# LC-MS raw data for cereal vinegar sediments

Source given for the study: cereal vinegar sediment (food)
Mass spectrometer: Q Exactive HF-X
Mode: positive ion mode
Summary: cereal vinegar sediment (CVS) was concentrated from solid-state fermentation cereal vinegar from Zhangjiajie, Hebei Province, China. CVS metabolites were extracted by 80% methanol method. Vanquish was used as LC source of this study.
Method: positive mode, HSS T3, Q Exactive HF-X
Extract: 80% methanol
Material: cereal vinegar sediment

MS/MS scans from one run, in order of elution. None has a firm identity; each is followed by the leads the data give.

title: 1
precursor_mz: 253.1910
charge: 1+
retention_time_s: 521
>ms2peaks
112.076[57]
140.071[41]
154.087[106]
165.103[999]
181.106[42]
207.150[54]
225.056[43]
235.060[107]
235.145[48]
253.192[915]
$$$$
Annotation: Ion formula probably C14H25N2O2+. This spectrum alone may not be enough to confirm it. Estimated probability 0.62.
Peaks: m/z 112.076 C6H10NO+ (loss of C8H15NO) | m/z 140.071 C7H10NO2+ (loss of C7H15N) | m/z 154.087 C8H12NO2+ (loss of C6H13N) | m/z 165.103 C9H13N2O+ (loss of C5H12O) | m/z 207.150 C12H19N2O+ (loss of C2H6O) | m/z 253.192 C14H25N2O2+ (precursor)
Chance of each structure for C14H21NO2 [M+NH4]+: 0.36 N-hexanoyltyramine, CCCCCC(=O)NCCc1ccc(O)cc1 | 0.64 other

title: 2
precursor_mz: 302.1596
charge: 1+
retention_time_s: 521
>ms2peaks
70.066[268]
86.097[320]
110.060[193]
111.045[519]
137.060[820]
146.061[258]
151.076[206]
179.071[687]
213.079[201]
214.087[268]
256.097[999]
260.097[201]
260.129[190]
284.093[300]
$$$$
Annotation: Ion formula probably C14H24NO6+. Estimated probability 0.73.
Peaks: m/z 70.066 C4H8N+ | m/z 86.097 C5H12N+ | m/z 110.060 C6H8NO+ (loss of C8H16O5) | m/z 111.045 C6H7O2+ (loss of C8H17NO4) | m/z 137.060 C8H9O2+ (loss of C6H15NO4) | m/z 146.061 C9H8NO+ (loss of C5H16O5) | m/z 151.076 C9H11O2+ (loss of C5H13NO4) | m/z 214.087 C13H12NO2+ (loss of CH12O4)

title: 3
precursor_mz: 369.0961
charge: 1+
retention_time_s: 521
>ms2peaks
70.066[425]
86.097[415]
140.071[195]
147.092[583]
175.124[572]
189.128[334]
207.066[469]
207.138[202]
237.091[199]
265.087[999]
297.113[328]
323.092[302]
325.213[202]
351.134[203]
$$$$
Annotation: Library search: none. Ranked ion formulas (unconfirmed): C15H18ClN4O5+, score 0.12. Neutral losses: CH2O2 to 323.092. By mass alone: 147.092 C9H11N2+, 86.097 C5H12N+, 70.066 C4H8N+.

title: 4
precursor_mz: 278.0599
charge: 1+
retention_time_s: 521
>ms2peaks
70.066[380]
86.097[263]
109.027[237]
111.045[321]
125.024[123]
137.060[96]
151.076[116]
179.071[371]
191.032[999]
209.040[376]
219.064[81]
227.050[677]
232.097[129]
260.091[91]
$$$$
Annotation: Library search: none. No confident formula. By mass alone: 125.024 C6H5O3+, 111.045 C6H7O2+, 70.066 C4H8N+.

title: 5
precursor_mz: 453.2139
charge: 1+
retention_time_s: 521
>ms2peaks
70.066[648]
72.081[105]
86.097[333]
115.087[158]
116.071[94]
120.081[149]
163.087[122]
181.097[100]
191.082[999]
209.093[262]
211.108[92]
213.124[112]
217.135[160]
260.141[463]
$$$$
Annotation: Likely formula C24H28N4O5 ([M+H]+, ion C24H29N4O5+). Estimated probability 0.80.
Peaks: m/z 70.066 C4H8N+ | m/z 72.081 C4H10N+ | m/z 86.097 C5H12N+ | m/z 115.087 C5H11N2O+ | m/z 116.071 C5H10NO2+ | m/z 120.081 C8H10N+ | m/z 163.087 C9H11N2O+ | m/z 181.097 C9H13N2O2+ | m/z 191.082 C10H11N2O2+ | m/z 209.093 C10H13N2O3+ | m/z 213.124 C10H17N2O3+ | m/z 217.135 C13H17N2O+ | m/z 260.141 C14H18N3O2+ (loss of C10H11NO3)

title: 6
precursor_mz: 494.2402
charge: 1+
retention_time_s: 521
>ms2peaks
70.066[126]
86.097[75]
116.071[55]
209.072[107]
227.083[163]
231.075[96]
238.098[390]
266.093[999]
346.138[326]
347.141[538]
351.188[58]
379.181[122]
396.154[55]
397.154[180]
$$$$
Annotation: Ion formula probably C26H32N5O5+. This ion alone may not settle the call. Estimated probability 0.71.
Peaks: m/z 70.066 C4H8N+ | m/z 86.097 C5H12N+ | m/z 116.071 C5H10NO2+ | m/z 209.072 C13H9N2O+ | m/z 227.083 C13H11N2O2+ | m/z 238.098 C14H12N3O+ | m/z 266.093 C15H12N3O2+ | m/z 347.141 C21H19N2O3+ (loss of C5H13N3O2) | m/z 351.188 C25H23N2+ (loss of CH9N3O5) | m/z 397.154 C23H19N5O2+•

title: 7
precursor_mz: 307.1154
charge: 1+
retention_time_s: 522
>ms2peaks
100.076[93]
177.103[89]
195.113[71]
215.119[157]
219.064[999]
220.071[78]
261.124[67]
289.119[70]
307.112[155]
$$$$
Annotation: Ion formula probably C14H20NaO6+. This ion alone may not settle the call. Estimated probability 0.72.
Peaks: m/z 219.064 C10H12NaO4+ (loss of C4H8O2)

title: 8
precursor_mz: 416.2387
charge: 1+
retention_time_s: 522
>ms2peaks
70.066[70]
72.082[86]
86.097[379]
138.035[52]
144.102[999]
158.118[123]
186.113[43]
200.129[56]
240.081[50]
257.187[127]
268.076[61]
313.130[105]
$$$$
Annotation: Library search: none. Ranked ion formulas (unconfirmed): C19H34N3O7+, score 0.59. If right, neutral C19H33N3O7, [M+H]+. If C19H34N3O7+: main product ions: 313.130 C15H21O7+, 257.187 C13H25N2O3+, 200.129 C10H18NO3+, 186.113 C9H16NO3+, 158.118 C8H16NO2+, 144.102 C7H14NO2+, 86.097 C5H12N+, 72.082 C4H10N+, 70.066 C4H8N+.
